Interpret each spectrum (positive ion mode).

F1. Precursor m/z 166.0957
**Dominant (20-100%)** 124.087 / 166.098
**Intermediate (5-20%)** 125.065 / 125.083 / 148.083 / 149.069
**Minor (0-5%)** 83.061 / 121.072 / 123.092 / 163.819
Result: Likely formula C8H11N3O ([M+H]+, ion C8H12N3O+). It comes off at 620 s.
Peak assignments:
  m/z 166.098 C8H12N3O+ (precursor)
  m/z 124.087 C6H10N3+
Ranked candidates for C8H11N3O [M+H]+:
  CC(=O)Nc1ccc(C)c(N)n1 (in silico) 8%
  CC(=O)Nc1cc(C)cc(N)n1 (in silico) 4%
  CC(=O)Nc1nc(N)ccc1C (in silico) 3%
  other 85%

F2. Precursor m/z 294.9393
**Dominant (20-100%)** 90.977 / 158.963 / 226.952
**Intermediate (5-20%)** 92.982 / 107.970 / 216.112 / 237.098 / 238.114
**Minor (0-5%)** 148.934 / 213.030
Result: Reads as salt cluster ion (C4O4F6Na3+). It comes off at 617 s.

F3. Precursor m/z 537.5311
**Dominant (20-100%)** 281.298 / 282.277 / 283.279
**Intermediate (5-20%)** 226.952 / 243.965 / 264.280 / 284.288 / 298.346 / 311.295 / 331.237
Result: Likely formula C34H68N2O2 ([M+H]+, ion C34H69N2O2+). This scan alone may not settle the call. It comes off at 621 s.
Peak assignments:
  m/z 311.295 C20H39O2+
  m/z 298.346 C20H44N+
  m/z 282.277 C18H36NO+
Ranked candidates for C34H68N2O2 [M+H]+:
  N-[2-(hexadecanoylamino)ethyl]hexadecanamide, CCCCCCCCCCCCCCCC(=O)NCCNC(=O)CCCCCCCCCCCCCCC 30%
  2-hexyl-N-[2-(2-hexyldecanoylamino)ethyl]decanamide, CCCCCCCCC(CCCCCC)C(=O)NCCNC(=O)C(CCCCCC)CCCCCCCC 5%
  other 65%

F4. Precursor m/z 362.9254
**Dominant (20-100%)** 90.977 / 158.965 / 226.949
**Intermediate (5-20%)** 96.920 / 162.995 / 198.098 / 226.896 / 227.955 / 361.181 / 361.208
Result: Likely inorganic or metal-containing ion. It comes off at 589 s.

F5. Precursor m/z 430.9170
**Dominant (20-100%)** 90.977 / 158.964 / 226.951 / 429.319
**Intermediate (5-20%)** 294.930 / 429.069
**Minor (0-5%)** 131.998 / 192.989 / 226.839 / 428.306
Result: Likely inorganic or metal-containing ion. It comes off at 617 s.

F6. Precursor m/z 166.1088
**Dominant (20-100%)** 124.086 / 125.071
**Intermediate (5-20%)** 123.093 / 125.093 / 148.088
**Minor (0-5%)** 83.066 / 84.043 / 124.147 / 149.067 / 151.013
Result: Low-mass fragments fit 123.093 C7H11N2+. Tentative formulas, best first: C7H12N5+ (score 0.71, explains 59%). If right, neutral C7H11N5, [M+H]+. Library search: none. It comes off at 587 s.

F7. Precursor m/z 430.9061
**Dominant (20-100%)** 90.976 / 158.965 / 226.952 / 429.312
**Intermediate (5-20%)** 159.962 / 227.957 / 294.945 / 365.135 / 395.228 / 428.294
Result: Likely inorganic or metal-containing ion. It comes off at 623 s.

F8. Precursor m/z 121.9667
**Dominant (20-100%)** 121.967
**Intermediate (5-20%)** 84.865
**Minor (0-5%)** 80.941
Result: Likely inorganic or metal-containing ion. This scan alone may not settle the call. It comes off at 594 s.

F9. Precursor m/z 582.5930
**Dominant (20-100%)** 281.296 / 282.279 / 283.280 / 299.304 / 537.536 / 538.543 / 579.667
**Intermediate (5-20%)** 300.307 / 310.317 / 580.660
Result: [M+NH4]+ of C36H72N2O2; a weak lead is N-[2-(hexadecanoylamino)ethyl]octadecanamide, CCCCCCCCCCCCCCCCCC(=O)NCCNC(=O)CCCCCCCCCCCCCCC or something close to it. It comes off at 626 s.
Peak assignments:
  m/z 537.536 C34H69N2O2+
  m/z 299.304 C18H39N2O+
  m/z 282.279 C18H36NO+
  m/z 281.296 C18H37N2+
Ranked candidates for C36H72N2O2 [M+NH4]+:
  N-[2-(hexadecanoylamino)ethyl]octadecanamide, CCCCCCCCCCCCCCCCCC(=O)NCCNC(=O)CCCCCCCCCCCCCCC 68%
  other 32%

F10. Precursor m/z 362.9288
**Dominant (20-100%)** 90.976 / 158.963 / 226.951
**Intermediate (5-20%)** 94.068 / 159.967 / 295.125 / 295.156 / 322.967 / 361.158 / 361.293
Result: Likely inorganic or metal-containing ion. It comes off at 624 s.

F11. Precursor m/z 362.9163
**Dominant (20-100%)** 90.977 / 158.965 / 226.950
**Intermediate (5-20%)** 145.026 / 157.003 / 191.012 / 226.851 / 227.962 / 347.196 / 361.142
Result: Likely inorganic or metal-containing ion. It comes off at 605 s.

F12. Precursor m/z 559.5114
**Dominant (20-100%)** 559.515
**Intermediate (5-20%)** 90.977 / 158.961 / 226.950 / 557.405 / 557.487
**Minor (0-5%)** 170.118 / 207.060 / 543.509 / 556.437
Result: Low-mass fragments fit 170.118 C9H16NO2+. No confident formula. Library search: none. It comes off at 619 s.

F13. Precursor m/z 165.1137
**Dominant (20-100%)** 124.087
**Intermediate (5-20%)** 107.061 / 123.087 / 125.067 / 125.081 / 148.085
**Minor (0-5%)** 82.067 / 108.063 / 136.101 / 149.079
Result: The ion is C8H13N4+. This scan alone may not settle the call. It comes off at 613 s.
Peak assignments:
  m/z 125.081 C5H9N4+
  m/z 124.087 C6H10N3+
  m/z 107.061 C6H7N2+

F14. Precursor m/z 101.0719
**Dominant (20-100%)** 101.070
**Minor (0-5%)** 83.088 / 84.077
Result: The ion is C4H9N2O+. This scan alone may not settle the call. It comes off at 624 s.

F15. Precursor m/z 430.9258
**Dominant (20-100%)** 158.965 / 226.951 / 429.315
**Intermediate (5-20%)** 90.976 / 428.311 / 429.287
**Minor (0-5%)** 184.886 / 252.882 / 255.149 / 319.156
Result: Likely inorganic or metal-containing ion. It comes off at 624 s.

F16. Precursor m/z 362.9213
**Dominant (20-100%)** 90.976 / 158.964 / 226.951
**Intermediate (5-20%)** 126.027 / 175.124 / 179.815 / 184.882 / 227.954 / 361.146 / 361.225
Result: Likely inorganic or metal-containing ion. It comes off at 615 s.

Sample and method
Acquired on: impact
Sample: method: C18 reverse phase, ESI positive, Maxis Impact HD; run type: blank
Dataset: Malawi Legume Study
MassIVE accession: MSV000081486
